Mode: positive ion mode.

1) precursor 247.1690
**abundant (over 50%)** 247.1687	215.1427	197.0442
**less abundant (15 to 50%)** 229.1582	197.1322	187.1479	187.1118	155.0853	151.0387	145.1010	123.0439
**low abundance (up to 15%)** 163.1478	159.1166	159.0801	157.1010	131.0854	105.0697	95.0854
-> The ion is C16H23O2+. Likely class: Prenol lipids. Estimated probability 1.00. Eluted at 283 s.
Fragment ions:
247.1687 C16H23O2+ (precursor)
229.1582 C16H21O+ loss of H2O
215.1427 C15H19O+ loss of CH4O
197.1322 C15H17+ loss of CH6O2
187.1479 C14H19+ loss of C2H4O2
187.1118 C13H15O+ loss of C3H8O
163.1478 C12H19+ loss of C4H4O2
159.1166 C12H15+ loss of C4H8O2
159.0801 C11H11O+ loss of C5H12O
157.1010 C12H13+ loss of C4H10O2
145.1010 C11H13+
131.0854 C10H11+
123.0439 C7H7O2+
105.0697 C8H9+
95.0854 C7H11+

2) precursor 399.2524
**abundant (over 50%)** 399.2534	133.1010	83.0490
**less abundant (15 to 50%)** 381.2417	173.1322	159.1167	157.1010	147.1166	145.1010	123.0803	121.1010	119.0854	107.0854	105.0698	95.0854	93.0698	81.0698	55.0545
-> Precursor loses H2O to 381.2417. Small ions: 173.1322 C13H17+, 159.1167 C12H15+, 157.1010 C12H13+, 147.1166 C11H15+, 145.1010 C11H13+, 133.1010 C10H13+, 123.0803 C8H11O+, 121.1010 C9H13+, 119.0854 C9H11+, 107.0854 C8H11+, 105.0698 C8H9+, 95.0854 C7H11+, 93.0698 C7H9+, 83.0490 C5H7O+, 81.0698 C6H9+, 55.0545 C4H7+. Eluted at 285 s.

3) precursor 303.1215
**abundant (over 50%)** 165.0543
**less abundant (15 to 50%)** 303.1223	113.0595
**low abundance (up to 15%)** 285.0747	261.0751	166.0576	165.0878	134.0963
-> Ion C17H19O5+, likely [M+H]+ of C17H18O5; structure open. Estimated probability 0.81. Eluted at 291 s.
Fragment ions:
303.1223 C17H19O5+ (precursor)
261.0751 C14H13O5+ loss of C3H6
165.0543 C9H9O3+
113.0595 C6H9O2+

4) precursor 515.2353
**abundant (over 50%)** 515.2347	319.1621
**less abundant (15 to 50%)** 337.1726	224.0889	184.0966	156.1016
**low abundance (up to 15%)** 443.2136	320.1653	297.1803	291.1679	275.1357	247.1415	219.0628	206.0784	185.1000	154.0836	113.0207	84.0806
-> Small ions: 156.1016 C8H14NO2+, 84.0806 C5H10N+. Eluted at 299 s.

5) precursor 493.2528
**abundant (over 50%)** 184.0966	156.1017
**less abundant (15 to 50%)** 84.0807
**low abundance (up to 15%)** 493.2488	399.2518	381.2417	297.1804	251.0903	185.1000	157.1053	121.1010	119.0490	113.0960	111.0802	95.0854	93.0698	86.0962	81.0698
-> Small ions: 156.1017 C8H14NO2+, 93.0698 C7H9+, 84.0807 C5H10N+. Possible markers: 84.0807 (lysine or pipecolate immonium). Candidate ion formulas, none certain: C25H37N2O8+, score 0.15. Eluted at 299 s.

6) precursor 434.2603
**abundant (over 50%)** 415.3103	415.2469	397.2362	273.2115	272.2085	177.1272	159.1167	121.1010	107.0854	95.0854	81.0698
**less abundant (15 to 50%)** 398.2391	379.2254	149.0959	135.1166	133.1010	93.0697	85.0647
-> Ion formula probably C25H37O6+. The selected precursor is its M+1 isotope peak. Estimated probability 0.77. Eluted at 304 s.

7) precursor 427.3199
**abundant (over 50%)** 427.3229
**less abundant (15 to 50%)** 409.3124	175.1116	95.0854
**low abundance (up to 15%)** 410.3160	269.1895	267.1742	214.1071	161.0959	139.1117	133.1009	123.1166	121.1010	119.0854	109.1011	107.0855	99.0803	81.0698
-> Small ions: 139.1117 C9H15O+, 133.1009 C10H13+, 123.1166 C9H15+, 121.1010 C9H13+, 119.0854 C9H11+, 109.1011 C8H13+, 107.0855 C8H11+, 99.0803 C6H11O+, 95.0854 C7H11+, 81.0698 C6H9+. Eluted at 308 s.

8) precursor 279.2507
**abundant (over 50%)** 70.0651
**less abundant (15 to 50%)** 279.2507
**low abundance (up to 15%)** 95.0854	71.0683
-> The ion is C18H32NO+. The selected precursor is its M+1 isotope peak. Estimated probability 0.96. Eluted at 323 s.

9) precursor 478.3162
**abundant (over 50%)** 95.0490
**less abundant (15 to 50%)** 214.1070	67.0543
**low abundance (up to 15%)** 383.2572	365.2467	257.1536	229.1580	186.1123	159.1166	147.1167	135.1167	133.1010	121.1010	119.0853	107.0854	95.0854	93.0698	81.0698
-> Ion formula probably C27H44NO6+. Estimated probability 0.88. Eluted at 325 s.
Fragment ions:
383.2572 C25H35O3+ loss of C2H9NO3
365.2467 C25H33O2+
257.1536 C17H21O2+
229.1580 C16H21O+
214.1070 C10H16NO4+
186.1123 C9H16NO3+
159.1166 C12H15+
147.1167 C11H15+
135.1167 C10H15+
133.1010 C10H13+
121.1010 C9H13+
119.0853 C9H11+
107.0854 C8H11+
95.0854 C7H11+
95.0490 C6H7O+
93.0698 C7H9+
81.0698 C6H9+
67.0543 C5H7+

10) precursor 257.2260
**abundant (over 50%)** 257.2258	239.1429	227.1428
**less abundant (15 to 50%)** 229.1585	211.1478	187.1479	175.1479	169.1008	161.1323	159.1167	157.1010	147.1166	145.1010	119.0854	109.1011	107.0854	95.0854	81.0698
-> Ion formula probably C19H29+. Another ion of the same compound would help confirm this. Estimated probability 0.85. Eluted at 332 s.
Fragment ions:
257.2258 C19H29+ (precursor)
187.1479 C14H19+ loss of C5H10
175.1479 C13H19+ loss of C6H10
161.1323 C12H17+ loss of C7H12
159.1167 C12H15+ loss of C7H14
157.1010 C12H13+
147.1166 C11H15+
145.1010 C11H13+
119.0854 C9H11+
109.1011 C8H13+
107.0854 C8H11+
95.0854 C7H11+
81.0698 C6H9+

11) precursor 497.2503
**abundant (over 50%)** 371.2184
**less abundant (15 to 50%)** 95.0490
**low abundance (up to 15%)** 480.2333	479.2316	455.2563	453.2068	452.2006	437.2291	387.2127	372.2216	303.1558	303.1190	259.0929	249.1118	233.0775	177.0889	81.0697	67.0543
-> Ion formula probably C27H38NaO7+. This scan alone may not settle the call. Estimated probability 0.83. Eluted at 336 s.
Fragment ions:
437.2291 C25H34NaO5+ loss of C2H4O2
387.2127 C21H32NaO5+
371.2184 C21H32NaO4+
303.1558 C16H24NaO4+
303.1190 C15H20NaO5+
249.1118 C14H17O4+
233.0775 C11H14NaO4+
95.0490 C6H7O+
67.0543 C5H7+

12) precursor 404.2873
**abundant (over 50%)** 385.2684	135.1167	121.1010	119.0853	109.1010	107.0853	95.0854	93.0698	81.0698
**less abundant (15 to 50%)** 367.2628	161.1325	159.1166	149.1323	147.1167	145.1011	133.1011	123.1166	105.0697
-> Small ions: 161.1325 C12H17+, 159.1166 C12H15+, 149.1323 C11H17+, 147.1167 C11H15+, 145.1011 C11H13+, 135.1167 C10H15+, 133.1011 C10H13+, 123.1166 C9H15+, 121.1010 C9H13+, 119.0853 C9H11+, 109.1010 C8H13+, 107.0853 C8H11+, 105.0697 C8H9+, 95.0854 C7H11+, 93.0698 C7H9+, 81.0698 C6H9+. Eluted at 344 s.

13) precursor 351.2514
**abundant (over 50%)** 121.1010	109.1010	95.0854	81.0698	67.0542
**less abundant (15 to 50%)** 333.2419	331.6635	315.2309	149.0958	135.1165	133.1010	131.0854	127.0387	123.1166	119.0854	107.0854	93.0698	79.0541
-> Tentatively the lipid MG 18:3;O (C21H36O5, [M+H-H2O]+). Estimated probability 0.63. Eluted at 347 s.
Fragment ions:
333.2419 C21H33O3+ loss of H2O
315.2309 C21H31O2+ loss of 2 H2O
149.0958 C10H13O+
135.1165 C10H15+
133.1010 C10H13+
131.0854 C10H11+
127.0387 C6H7O3+
123.1166 C9H15+
121.1010 C9H13+
119.0854 C9H11+
109.1010 C8H13+
107.0854 C8H11+
95.0854 C7H11+
93.0698 C7H9+
81.0698 C6H9+
79.0541 C6H7+
67.0542 C5H7+

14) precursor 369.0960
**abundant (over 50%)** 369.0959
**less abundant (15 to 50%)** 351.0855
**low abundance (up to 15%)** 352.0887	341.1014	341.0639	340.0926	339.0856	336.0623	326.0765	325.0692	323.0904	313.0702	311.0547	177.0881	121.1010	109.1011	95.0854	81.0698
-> Ion C20H17O7+, likely [M+H]+ of C20H16O7; structure open. Likely class: Anthracenes. Estimated probability 0.87. Eluted at 348 s.
Fragment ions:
369.0959 C20H17O7+ (precursor)
351.0855 C20H15O6+ loss of H2O
341.1014 C19H17O6+ loss of CO
341.0639 C18H13O7+ loss of C2H4
340.0926 C19H16O6+•
339.0856 C19H15O6+ loss of CH2O
325.0692 C18H13O6+ loss of C2H4O
323.0904 C19H15O5+ loss of CH2O2
313.0702 C17H13O6+ loss of C3H4O
311.0547 C17H11O6+ loss of C3H6O
81.0698 C6H9+
Ranked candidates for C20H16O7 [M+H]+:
COc1cc(O)c2c(c1)C(=O)c1cc(OC)c3c(c1C2=O)OC1OCCC31: 0.07
6,8-O-Dimethylversicolorin B, COc1cc(OC)c2c(c1)C(=O)c1cc3c(c(O)c1C2=O)C1CCOC1O3: 0.04
Aversin, COc1cc(O)c2c(c1)C(=O)c1cc3c(c(OC)c1C2=O)C1CCOC1O3: 0.03
other: 0.86

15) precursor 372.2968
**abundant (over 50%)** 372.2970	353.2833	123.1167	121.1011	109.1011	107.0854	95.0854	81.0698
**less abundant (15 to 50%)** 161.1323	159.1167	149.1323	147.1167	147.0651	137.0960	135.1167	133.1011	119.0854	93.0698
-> The ion is C25H39O2+. The selected precursor is its M+1 isotope peak. Estimated probability 0.95. Eluted at 351 s.

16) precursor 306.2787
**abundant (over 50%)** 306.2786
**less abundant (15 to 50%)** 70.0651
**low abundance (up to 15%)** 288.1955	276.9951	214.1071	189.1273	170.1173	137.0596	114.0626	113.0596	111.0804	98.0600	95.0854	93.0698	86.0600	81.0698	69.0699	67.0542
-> Ion formula probably C20H36NO+. Possibly formed in the source. Estimated probability 0.88. Eluted at 361 s.
Fragment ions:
306.2786 C20H36NO+ (precursor)
111.0804 C7H11O+
98.0600 C5H8NO+
95.0854 C7H11+
93.0698 C7H9+
86.0600 C4H8NO+
81.0698 C6H9+
70.0651 C4H8N+
69.0699 C5H9+
67.0542 C5H7+

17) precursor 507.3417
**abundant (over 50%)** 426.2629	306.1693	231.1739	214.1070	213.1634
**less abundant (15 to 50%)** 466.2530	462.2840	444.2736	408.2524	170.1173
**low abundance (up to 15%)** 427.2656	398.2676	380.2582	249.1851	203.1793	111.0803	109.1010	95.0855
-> Precursor loses C2H7N to 462.2840. Candidate ion formulas, none certain: C28H47N2O6+, score 0.72. If C28H47N2O6+: fragments: 462.2840 C26H40NO6+, 444.2736 C26H38NO5+, 426.2629 C26H36NO4+, 408.2524 C26H34NO3+, 398.2676 C25H36NO3+, 380.2582 C25H34NO2+, 306.1693 C17H24NO4+, 249.1851 C16H25O2+, 231.1739 C16H23O+, 214.1070 C10H16NO4+, 213.1634 C16H21+, 203.1793 C15H23+, 170.1173 C9H16NO2+, 111.0803 C7H11O+, 109.1010 C8H13+, 95.0855 C7H11+. Eluted at 371 s.

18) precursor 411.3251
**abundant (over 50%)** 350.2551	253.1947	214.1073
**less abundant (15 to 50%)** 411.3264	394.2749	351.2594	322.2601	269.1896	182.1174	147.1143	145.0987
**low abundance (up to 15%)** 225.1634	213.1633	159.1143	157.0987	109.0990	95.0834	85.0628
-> The ion is C28H43O2+. This scan alone may not settle the call. Some main peaks are unassigned, so the spectrum may be mixed. Eluted at 371 s.

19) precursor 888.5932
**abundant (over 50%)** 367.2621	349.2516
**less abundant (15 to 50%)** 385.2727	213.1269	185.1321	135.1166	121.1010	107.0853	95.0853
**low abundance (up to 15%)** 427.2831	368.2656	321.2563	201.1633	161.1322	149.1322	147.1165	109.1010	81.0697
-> Small ions: 161.1322 C12H17+, 149.1322 C11H17+, 147.1165 C11H15+, 135.1166 C10H15+, 121.1010 C9H13+, 109.1010 C8H13+, 107.0853 C8H11+, 95.0853 C7H11+, 81.0697 C6H9+. Eluted at 375 s.

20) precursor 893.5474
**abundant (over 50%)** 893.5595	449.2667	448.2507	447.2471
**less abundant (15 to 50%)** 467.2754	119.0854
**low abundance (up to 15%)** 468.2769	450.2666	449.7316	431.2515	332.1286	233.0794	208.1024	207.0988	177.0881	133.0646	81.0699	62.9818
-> Small ions: 119.0854 C9H11+, 81.0699 C6H9+. Eluted at 376 s.

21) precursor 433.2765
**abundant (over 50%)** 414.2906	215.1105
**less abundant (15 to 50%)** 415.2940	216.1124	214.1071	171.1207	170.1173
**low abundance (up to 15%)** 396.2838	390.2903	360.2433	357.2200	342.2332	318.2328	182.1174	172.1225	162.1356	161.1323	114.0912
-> Small ions: 170.1173 C9H16NO2+, 161.1323 C12H17+, 114.0912 C6H12NO+. Eluted at 382 s.

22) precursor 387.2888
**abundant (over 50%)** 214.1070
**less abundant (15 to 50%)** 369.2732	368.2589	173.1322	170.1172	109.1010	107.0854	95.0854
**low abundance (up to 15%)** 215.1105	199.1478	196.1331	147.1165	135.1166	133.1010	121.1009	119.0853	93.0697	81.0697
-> Ion C25H39O3+, likely [M+H]+ of C25H38O3; structure open. Eluted at 389 s.

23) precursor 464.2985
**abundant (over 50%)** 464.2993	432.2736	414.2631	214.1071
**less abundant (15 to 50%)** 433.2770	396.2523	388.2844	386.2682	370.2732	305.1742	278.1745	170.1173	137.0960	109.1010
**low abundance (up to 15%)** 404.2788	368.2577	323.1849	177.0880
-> Ion C26H42NO6+, likely [M+H]+ of C26H41NO6; structure open. Estimated probability 0.83. Eluted at 391 s.
Fragment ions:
464.2993 C26H42NO6+ (precursor)
432.2736 C25H38NO5+ loss of CH4O
414.2631 C25H36NO4+ loss of CH6O2
404.2788 C24H38NO4+ loss of C2H4O2
396.2523 C25H34NO3+ loss of CH8O3
388.2844 C24H38NO3+ loss of C2H4O3
386.2682 C24H36NO3+ loss of C2H6O3
370.2732 C24H36NO2+ loss of C2H6O4
368.2577 C24H34NO2+ loss of C2H8O4
323.1849 C18H27O5+
305.1742 C18H25O4+
278.1745 C16H24NO3+
214.1071 C10H16NO4+
170.1173 C9H16NO2+
137.0960 C9H13O+
109.1010 C8H13+

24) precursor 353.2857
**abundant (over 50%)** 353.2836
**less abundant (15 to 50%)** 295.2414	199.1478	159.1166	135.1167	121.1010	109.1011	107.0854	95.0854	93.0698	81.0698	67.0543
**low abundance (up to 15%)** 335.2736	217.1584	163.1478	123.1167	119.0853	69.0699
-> Small ions: 163.1478 C12H19+, 135.1167 C10H15+, 123.1167 C9H15+, 121.1010 C9H13+, 119.0853 C9H11+, 109.1011 C8H13+, 107.0854 C8H11+, 95.0854 C7H11+, 93.0698 C7H9+, 81.0698 C6H9+, 69.0699 C5H9+, 67.0543 C5H7+. Eluted at 396 s.

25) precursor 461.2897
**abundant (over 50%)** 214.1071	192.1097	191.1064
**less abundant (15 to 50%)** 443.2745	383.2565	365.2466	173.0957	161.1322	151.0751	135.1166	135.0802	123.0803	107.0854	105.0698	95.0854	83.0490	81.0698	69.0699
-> The ion is C27H41O6+. This scan alone may not settle the call. Estimated probability 0.93. Eluted at 401 s.
Fragment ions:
383.2565 C25H35O3+ loss of C2H6O3
365.2466 C25H33O2+ loss of C2H8O4
191.1064 C12H15O2+
173.0957 C12H13O+
161.1322 C12H17+
151.0751 C9H11O2+
135.1166 C10H15+
135.0802 C9H11O+
123.0803 C8H11O+
107.0854 C8H11+
105.0698 C8H9+
95.0854 C7H11+
83.0490 C5H7O+
81.0698 C6H9+
69.0699 C5H9+

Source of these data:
Sample origin: Alternaria
Instrument: Q Exactive
Study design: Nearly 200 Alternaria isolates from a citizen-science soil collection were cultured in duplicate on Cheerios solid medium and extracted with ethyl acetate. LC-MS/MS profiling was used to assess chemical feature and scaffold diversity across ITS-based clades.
Extract: ethyl acetate
Material: fungal culture extract
Method: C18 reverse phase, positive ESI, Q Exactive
Time: 3 weeks
Project: Chemical and Genetic Fungal Diversity
Accession: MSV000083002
